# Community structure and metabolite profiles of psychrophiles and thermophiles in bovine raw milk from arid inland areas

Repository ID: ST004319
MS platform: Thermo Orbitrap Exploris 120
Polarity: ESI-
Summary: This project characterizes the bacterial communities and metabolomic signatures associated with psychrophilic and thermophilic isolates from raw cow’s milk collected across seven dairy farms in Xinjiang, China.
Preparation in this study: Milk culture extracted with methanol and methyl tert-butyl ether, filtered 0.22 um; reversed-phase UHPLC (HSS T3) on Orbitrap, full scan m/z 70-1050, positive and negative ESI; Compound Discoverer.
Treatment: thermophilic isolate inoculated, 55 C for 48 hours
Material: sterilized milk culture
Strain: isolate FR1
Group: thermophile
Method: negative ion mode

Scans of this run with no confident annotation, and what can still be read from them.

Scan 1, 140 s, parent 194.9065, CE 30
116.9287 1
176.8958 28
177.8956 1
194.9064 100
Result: Likely inorganic or metal-containing ion. Estimated probability 0.80.

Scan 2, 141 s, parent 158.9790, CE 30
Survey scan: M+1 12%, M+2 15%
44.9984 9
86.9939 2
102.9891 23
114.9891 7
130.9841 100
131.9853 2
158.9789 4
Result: Reads as magnesium adduct ion (MgC3H3O6-). Estimated probability 0.86.

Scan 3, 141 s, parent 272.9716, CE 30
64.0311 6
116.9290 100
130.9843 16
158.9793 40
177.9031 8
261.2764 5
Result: Likely inorganic or metal-containing ion. Estimated probability 0.80. The spectrum may be mixed.

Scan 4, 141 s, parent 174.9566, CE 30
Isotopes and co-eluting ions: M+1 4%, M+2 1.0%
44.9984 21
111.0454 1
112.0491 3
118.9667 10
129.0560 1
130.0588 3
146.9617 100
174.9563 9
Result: Likely inorganic or metal-containing ion. A better scan would help confirm this. Estimated probability 0.78.

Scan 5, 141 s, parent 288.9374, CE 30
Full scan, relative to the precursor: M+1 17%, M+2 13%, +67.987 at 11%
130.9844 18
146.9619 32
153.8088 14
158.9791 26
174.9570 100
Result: Likely inorganic or metal-containing ion. Estimated probability 0.80.

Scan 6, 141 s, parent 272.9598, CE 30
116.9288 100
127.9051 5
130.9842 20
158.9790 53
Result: Likely inorganic or metal-containing ion. Estimated probability 0.80. The spectrum may be mixed.

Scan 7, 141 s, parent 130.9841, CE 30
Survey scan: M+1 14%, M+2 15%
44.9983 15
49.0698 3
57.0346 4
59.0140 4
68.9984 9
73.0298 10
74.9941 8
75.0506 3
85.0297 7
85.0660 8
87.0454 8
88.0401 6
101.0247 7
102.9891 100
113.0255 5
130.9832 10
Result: Neutral losses: CO to 102.9891. No formula scored well. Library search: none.

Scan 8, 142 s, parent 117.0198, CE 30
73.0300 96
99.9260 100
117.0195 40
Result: Likely Succinic acid, O=C(O)CCC(=O)O (C4H6O4, [M-H]-). The spectrum may be mixed.

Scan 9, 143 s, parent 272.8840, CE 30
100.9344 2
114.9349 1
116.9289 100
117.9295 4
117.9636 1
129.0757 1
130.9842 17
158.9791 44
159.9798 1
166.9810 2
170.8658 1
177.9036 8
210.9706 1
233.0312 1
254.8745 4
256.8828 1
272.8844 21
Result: Likely inorganic or metal-containing ion. Estimated probability 0.80.

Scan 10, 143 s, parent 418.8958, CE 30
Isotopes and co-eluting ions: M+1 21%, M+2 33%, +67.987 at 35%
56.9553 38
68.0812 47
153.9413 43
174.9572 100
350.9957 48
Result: Likely inorganic or metal-containing ion. Estimated probability 0.65.

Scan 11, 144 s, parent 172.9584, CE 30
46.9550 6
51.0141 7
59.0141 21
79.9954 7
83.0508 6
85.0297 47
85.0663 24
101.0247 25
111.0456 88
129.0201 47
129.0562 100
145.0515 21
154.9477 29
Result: No formula scored well. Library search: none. The spectrum may be mixed.

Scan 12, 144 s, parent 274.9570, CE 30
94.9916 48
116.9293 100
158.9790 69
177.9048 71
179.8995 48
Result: Likely inorganic or metal-containing ion. Estimated probability 0.65. The spectrum may be mixed.

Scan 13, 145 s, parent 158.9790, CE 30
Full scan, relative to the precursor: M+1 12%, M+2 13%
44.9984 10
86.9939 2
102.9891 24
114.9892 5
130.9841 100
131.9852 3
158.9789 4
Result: Reads as magnesium adduct ion (MgC3H3O6-). Estimated probability 0.86.

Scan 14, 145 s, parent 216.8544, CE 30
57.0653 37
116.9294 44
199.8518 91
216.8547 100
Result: Likely inorganic or metal-containing ion. A better scan would help confirm this. Estimated probability 0.78.

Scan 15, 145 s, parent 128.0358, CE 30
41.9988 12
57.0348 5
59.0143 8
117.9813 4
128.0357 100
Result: C5H6NO3-; most likely C5H7NO3 as [M-H]-. No structure assigned. Estimated probability 0.80.
Peak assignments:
- 128.0357 C5H6NO3- precursor
- 59.0143 C2H3O2- loss of C3H3NO
- 57.0348 C3H5O- loss of C2HNO2
- 41.9988 CNO- loss of C4H6O2
Candidates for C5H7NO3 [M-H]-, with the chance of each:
- (3-oxoazetidin-2-yl) acetate, CC(=O)OC1NCC1=O: 10%
- not listed: 90%
